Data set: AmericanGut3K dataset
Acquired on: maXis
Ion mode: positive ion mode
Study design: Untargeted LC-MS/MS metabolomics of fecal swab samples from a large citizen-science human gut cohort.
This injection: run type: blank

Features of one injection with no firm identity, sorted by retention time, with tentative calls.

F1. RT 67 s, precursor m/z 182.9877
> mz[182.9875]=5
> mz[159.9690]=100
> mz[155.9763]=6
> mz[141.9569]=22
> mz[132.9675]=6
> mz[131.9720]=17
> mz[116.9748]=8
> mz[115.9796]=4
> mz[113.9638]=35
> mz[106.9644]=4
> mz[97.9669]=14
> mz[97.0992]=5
Reads as inorganic or metal-containing ion. Confidence 0.80.

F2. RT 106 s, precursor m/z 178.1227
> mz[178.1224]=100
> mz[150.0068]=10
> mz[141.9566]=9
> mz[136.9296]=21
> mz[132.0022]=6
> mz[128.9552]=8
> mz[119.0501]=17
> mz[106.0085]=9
Tentative composition C11H16NO+.

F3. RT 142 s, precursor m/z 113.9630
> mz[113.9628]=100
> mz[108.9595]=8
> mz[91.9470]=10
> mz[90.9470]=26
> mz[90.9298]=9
Reads as inorganic or metal-containing ion. A better scan would help confirm this. Confidence 0.70.

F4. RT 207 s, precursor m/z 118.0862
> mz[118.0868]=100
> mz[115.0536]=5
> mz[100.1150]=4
Tentative composition C5H12NO2+. A better scan would help confirm this.

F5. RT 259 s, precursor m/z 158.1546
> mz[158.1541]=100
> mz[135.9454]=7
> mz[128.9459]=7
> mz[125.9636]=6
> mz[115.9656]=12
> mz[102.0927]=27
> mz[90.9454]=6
Tentative composition C9H20NO+. A better scan would help confirm this.

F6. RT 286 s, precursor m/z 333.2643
> mz[297.2462]=22
> mz[280.2375]=27
> mz[279.2304]=100 C18H31O2+ loss of 3 H2O
> mz[217.1570]=9 C15H21O+ loss of C3H16O4
> mz[201.1501]=20
> mz[187.1317]=23 C10H19O3+ loss of C8H18O2
> mz[173.1184]=8
> mz[149.1331]=9 C11H17+ loss of C7H20O5
> mz[139.1118]=16 C9H15O+ loss of C9H22O4
> mz[127.1104]=9 C8H15O+
> mz[123.1158]=16 C9H15+
> mz[121.0941]=8
> mz[85.1034]=8
> mz[81.0692]=13 C6H9+
Tentative composition C18H37O5+. Confidence 0.57.

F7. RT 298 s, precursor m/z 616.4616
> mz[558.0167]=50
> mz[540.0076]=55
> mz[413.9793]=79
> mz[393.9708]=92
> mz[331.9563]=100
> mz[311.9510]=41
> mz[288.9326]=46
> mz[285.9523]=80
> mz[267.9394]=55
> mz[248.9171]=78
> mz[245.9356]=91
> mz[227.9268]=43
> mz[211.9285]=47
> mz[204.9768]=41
Tentative composition C30H66NO11+. A better scan would help confirm this. Some main peaks are unassigned, so the spectrum may be mixed.

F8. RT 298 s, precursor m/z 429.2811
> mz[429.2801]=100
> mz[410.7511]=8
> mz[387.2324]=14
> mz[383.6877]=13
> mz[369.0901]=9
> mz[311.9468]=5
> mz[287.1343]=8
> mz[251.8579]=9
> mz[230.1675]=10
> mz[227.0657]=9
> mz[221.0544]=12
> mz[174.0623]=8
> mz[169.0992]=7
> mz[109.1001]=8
Tentative composition C21H42NaO7+. Another ion of the same compound would help confirm this.

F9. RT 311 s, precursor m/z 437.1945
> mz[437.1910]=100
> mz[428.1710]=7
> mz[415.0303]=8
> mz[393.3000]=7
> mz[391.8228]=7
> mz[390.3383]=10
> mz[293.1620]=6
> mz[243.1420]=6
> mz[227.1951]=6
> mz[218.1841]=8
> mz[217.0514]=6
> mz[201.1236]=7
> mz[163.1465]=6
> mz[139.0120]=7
Tentative composition C24H30NaO6+. A better scan would help confirm this.

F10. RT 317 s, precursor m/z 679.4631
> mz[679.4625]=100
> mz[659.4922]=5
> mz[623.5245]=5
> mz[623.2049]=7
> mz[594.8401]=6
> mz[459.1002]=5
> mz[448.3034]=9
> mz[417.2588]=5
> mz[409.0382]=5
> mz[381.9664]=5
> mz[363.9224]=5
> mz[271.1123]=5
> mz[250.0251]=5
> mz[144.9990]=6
Tentative composition C33H68NaO12+. Another ion of the same compound would help confirm this.

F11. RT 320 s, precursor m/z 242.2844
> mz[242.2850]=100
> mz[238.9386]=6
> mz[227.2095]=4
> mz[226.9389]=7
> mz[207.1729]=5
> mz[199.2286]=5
Composition C16H36N+; not identified further.

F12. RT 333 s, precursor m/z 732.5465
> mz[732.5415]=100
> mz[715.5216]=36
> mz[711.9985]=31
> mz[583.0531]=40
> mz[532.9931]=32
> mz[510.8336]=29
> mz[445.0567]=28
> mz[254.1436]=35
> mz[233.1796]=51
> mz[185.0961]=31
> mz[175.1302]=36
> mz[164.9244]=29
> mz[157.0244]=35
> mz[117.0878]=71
Tentative composition C36H78NO13+. Some main peaks are unassigned, so the spectrum may be mixed.

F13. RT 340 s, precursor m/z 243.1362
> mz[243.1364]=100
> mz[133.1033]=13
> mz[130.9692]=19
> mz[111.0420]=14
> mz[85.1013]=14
Tentative composition C14H20NaO2+.

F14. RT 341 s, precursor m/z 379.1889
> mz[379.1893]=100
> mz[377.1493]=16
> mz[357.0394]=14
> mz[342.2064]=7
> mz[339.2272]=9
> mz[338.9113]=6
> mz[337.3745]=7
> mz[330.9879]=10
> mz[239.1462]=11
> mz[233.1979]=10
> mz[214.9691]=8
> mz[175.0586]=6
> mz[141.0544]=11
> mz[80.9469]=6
Tentative composition C22H28NaO4+. A better scan would help confirm this.

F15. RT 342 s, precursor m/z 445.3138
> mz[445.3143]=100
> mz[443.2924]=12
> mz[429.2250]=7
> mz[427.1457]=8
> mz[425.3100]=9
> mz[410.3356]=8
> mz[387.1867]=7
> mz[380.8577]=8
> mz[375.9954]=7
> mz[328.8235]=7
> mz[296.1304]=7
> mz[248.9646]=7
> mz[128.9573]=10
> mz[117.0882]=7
Tentative composition C22H46NaO7+. Another ion of the same compound would help confirm this.
